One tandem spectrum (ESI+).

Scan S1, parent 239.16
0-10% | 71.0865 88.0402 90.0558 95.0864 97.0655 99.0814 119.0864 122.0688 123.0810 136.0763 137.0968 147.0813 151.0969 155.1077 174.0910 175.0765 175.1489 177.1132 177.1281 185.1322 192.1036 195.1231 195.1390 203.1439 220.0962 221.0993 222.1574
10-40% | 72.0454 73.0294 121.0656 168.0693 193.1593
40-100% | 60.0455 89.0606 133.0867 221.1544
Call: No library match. Formula: undetermined. Low-mass fragments fit 133.0867 C6H13O3+, 90.0558 C3H8NO2+, 89.0606 C4H9O2+. Possible markers: 133.0867 (polyethylene glycol unit), 89.0606 (polyethylene glycol unit). Elutes at 2.4 min.

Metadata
Species: Solirubrobacter_sp
Acquired on: Q Exactive
Preparation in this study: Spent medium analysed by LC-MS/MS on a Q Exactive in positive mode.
Run details: method: Q Exactive, positive mode, LC-MS/MS; treatment: bacterial isolate incubation in plant exudates; material: spent medium; strain: URHD0082
Project: Avena isolates exudates uptake
Keywords: Avena, isolates, exudates, uptake
Repository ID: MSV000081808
